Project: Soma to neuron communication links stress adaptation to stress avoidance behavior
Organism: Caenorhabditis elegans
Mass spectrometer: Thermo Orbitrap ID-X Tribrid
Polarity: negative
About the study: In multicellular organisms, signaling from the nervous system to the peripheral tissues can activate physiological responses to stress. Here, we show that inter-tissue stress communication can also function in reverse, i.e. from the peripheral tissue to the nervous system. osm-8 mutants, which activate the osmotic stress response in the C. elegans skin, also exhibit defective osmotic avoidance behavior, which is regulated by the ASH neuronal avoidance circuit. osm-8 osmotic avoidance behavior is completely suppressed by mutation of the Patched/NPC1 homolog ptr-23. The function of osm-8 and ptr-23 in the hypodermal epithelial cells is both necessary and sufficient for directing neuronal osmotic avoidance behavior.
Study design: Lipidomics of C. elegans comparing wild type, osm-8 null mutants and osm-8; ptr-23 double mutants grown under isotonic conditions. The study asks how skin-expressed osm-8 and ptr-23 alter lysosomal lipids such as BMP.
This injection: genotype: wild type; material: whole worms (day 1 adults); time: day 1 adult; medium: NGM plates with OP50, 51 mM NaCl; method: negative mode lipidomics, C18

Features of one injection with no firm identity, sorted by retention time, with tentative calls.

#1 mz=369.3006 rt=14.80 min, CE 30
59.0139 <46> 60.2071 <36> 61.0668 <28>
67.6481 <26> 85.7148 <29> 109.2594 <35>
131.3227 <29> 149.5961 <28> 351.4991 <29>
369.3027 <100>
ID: Composition C22H41O4-; not identified further. This scan alone may not settle the call. Some main peaks are unassigned, so the spectrum may be mixed. The spectrum may be mixed.

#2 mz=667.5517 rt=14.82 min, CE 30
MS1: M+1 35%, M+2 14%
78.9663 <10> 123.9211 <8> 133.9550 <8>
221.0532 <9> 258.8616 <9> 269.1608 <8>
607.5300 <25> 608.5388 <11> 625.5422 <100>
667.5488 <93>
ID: Neutral losses: C2H2O to 625.5422, C2H4O2 to 607.5300. Ranked ion formulas (unconfirmed): C40H75O7-, score 0.84. Under C40H75O7-: peaks explained: 625.5422 C38H73O6-, 607.5300 C38H71O5-, 269.1608 C11H25O7-. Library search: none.

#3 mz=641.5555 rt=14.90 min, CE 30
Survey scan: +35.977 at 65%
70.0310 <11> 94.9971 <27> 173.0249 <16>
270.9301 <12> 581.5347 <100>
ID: Composition C38H74NO6-; not identified further. The selected precursor is its M+1 isotope peak.

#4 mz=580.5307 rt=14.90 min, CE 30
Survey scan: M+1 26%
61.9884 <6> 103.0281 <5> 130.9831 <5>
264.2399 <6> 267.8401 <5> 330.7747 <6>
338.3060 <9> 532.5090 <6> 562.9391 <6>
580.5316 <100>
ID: Ion formula probably C36H70NO4-. This scan alone may not settle the call.

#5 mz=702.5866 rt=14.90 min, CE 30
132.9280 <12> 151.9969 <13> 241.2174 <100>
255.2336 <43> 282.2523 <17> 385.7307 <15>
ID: Ranked ion formulas (unconfirmed): C40H80NO8-, score 0.13. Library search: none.

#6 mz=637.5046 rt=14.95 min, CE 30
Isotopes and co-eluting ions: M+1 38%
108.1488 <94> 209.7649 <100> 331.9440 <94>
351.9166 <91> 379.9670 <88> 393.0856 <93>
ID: Likely inorganic or metal-containing ion. Estimated probability 0.65.

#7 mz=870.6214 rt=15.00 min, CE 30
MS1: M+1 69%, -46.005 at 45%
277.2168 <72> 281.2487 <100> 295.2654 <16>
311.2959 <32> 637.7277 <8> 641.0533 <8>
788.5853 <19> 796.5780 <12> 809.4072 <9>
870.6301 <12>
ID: Ion formula probably C48H89NO10P-. Estimated probability 0.82.
Peaks: 870.6301 C48H89NO10P- precursor; 311.2959 C20H39O2-; 281.2487 C18H33O2-; 277.2168 C18H29O2-

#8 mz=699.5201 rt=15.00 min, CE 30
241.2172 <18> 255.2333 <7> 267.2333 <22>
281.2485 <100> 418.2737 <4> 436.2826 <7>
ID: Formula: undetermined. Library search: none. The spectrum may be mixed.

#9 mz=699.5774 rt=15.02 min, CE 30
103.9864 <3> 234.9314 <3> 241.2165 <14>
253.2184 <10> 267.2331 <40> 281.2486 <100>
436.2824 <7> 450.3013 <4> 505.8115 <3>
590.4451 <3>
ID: Ranked ion formulas (unconfirmed): C41H79O8-, score 0.76. Under C41H79O8-: peaks explained: 281.2486 C18H33O2-, 267.2331 C17H31O2-, 241.2165 C15H29O2-. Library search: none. The spectrum may be mixed.

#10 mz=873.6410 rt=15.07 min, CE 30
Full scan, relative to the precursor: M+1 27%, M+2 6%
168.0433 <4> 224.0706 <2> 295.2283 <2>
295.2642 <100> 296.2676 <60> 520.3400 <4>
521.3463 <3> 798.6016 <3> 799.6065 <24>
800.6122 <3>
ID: Likely the lipid PC 38:2 (C46H88NO8P, [M+CH3COO]-). The selected precursor is its M+1 isotope peak. Estimated probability 0.88.

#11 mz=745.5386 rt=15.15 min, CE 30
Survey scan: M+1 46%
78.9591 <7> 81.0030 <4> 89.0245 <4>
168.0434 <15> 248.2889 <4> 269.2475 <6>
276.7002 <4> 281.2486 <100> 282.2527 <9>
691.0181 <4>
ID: C41H78O9P-; most likely C41H79O9P as [M-H]-. No structure assigned. Estimated probability 0.70.
Peaks: 281.2486 C18H33O2-; 168.0434 C8H8O4-•; 89.0245 C3H5O3-; 78.9591 O3P-

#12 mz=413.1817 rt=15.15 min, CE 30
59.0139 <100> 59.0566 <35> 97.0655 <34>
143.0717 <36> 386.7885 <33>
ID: Ion formula probably C20H29O9-. Estimated probability 0.65. The spectrum may be mixed.
Peaks: 143.0717 C7H11O3-; 97.0655 C6H9O-; 59.0139 C2H3O2-

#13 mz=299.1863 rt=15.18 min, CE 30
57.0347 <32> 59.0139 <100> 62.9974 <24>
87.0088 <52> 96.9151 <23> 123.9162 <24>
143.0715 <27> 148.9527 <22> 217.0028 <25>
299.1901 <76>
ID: Ranked ion formulas (unconfirmed): C16H27O5-, score 0.78. Under C16H27O5-: main product ions: 143.0715 C7H11O3-, 87.0088 C3H3O3-, 59.0139 C2H3O2-, 57.0347 C3H5O-. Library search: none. The spectrum may be mixed.

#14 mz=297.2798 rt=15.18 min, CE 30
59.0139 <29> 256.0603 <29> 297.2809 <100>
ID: Composition C19H37O2-; not identified further. This scan alone may not settle the call. Estimated probability 0.96. The spectrum may be mixed.
Peaks: 297.2809 C19H37O2- precursor; 59.0139 C2H3O2-

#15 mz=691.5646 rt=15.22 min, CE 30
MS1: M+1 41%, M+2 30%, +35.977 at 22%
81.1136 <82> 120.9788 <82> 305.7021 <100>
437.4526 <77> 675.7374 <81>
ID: Likely inorganic or metal-containing ion. Estimated probability 0.65.

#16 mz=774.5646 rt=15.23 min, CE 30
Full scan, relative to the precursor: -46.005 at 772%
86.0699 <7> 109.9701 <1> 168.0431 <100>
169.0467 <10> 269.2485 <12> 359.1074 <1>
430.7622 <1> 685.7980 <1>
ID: Ion formula probably C42H81NO9P-. This ion alone may not settle the call. Estimated probability 0.64.
Peaks: 269.2485 C17H33O2-; 168.0431 C4H11NO4P-

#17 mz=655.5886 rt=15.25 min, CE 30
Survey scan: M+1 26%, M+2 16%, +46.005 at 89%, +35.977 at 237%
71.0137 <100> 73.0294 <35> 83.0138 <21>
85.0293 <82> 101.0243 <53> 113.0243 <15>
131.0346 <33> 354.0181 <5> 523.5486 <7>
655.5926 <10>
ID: Ranked ion formulas (unconfirmed): C40H79O6-, score 0.79. Under C40H79O6-: fragment formulas: 131.0346 C5H7O4-, 113.0243 C5H5O3-, 101.0243 C4H5O3-, 85.0293 C4H5O2-, 83.0138 C4H3O2-, 73.0294 C3H5O2-, 71.0137 C3H3O2-. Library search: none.

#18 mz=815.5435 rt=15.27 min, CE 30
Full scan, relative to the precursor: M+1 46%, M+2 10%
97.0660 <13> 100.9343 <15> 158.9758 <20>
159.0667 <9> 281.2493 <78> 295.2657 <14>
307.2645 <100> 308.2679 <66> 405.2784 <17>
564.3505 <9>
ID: Formula: undetermined. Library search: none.

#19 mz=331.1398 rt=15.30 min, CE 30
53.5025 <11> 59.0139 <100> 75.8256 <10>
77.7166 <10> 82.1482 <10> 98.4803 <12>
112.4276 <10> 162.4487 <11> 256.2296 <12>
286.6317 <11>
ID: Composition C15H23O8-; not identified further. This scan alone may not settle the call. Estimated probability 0.95. The spectrum may be mixed.
Peaks: 59.0139 C2H3O2-

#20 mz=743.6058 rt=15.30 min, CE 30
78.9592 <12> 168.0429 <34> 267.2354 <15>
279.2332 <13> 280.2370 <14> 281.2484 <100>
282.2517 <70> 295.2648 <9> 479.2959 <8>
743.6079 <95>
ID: C42H84N2O6P-; most likely C42H85N2O6P as [M-H]-. No structure assigned. Estimated probability 0.87. The spectrum may be mixed.
Peaks: 743.6079 C42H84N2O6P- precursor; 295.2648 C19H35O2-; 281.2484 C18H33O2-; 279.2332 C18H31O2-; 168.0429 C4H11NO4P-; 78.9592 O3P-

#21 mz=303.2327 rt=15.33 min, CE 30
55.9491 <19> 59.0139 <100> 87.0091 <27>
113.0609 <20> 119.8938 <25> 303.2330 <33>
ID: Formula: undetermined. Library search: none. The spectrum may be mixed.

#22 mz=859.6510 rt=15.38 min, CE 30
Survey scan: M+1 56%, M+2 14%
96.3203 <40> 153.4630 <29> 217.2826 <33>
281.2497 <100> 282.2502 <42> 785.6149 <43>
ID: Ion formula probably C48H91O12-. Some main peaks are unassigned, so the spectrum may be mixed.

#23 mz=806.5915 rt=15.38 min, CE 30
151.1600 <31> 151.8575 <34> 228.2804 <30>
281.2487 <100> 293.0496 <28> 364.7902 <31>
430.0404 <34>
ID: Ion formula probably C44H85ClNO9-. This ion alone may not settle the call.

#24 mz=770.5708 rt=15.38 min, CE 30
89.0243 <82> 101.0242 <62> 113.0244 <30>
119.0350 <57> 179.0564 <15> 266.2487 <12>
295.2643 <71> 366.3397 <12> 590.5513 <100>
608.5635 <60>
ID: Formula: undetermined. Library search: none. The spectrum may be mixed.

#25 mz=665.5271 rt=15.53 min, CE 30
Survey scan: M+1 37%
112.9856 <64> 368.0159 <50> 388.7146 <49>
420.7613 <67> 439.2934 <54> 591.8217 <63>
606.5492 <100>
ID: Likely inorganic or metal-containing ion. Estimated probability 0.65.

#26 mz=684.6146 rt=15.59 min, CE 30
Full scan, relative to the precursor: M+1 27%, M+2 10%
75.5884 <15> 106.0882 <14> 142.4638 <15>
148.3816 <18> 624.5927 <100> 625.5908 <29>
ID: Likely the lipid Cer 39:0;O3 (C39H79NO4, [M+CH3COO]-). Estimated probability 0.72.
Peaks: 624.5927 C39H78NO4- loss of C2H4O2; 106.0882 C4H12NO2-

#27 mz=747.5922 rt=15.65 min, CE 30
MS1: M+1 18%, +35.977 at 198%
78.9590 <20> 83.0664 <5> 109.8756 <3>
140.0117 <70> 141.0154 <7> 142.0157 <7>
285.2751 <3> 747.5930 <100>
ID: Likely the lipid PE-Cer 39:1;O3 (C41H83N2O7P, [M-H]-). The selected precursor is its M+2 isotope peak. Estimated probability 0.81.

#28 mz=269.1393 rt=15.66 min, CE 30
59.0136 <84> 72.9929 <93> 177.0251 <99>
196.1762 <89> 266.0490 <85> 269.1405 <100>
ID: Ion formula probably C14H21O5-. This scan alone may not settle the call. The spectrum may be mixed.

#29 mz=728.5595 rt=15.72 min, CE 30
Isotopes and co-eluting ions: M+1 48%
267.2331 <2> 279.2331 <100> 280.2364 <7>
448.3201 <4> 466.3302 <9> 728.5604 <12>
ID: Tentatively the lipid PE O-36:2 (C41H80NO7P, [M-H]-). Estimated probability 0.50.
Peaks: 728.5604 C41H79NO7P- precursor; 466.3302 C23H49NO6P-; 448.3201 C23H47NO5P-; 279.2331 C18H31O2-

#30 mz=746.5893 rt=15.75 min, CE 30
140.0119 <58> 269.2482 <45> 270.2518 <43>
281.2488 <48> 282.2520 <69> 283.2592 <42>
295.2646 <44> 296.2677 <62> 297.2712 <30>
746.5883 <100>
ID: Composition C41H82N2O7P-; not identified further. The selected precursor is its M+1 isotope peak. The spectrum may be mixed.

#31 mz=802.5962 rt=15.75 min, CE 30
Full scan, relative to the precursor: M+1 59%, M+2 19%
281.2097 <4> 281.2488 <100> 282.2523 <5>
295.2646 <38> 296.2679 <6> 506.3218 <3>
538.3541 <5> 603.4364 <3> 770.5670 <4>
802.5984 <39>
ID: Likely the lipid PS O-38:1 (C44H86NO9P, [M-H]-). Estimated probability 0.70.
Peaks: 802.5984 C44H85NO9P- precursor; 295.2646 C19H35O2-; 281.2488 C18H33O2-

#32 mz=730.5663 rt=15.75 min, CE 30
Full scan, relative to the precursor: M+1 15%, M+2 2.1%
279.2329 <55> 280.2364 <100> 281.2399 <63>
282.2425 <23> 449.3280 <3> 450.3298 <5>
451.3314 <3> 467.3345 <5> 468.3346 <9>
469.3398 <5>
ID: Composition C41H79NO7P-; not identified further. The selected precursor is its M+2 isotope peak.

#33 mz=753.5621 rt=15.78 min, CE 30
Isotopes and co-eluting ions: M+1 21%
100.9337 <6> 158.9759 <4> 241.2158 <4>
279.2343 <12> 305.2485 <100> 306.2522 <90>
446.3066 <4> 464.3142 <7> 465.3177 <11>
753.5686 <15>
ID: Composition C43H79NO7P-; not identified further. The selected precursor is its M+1 isotope peak.

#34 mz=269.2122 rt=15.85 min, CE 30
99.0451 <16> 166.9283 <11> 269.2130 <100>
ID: Ion formula probably C16H29O3-. This ion alone may not settle the call. Estimated probability 0.55. The spectrum may be mixed.
Peaks: 269.2130 C16H29O3- precursor; 99.0451 C5H7O2-
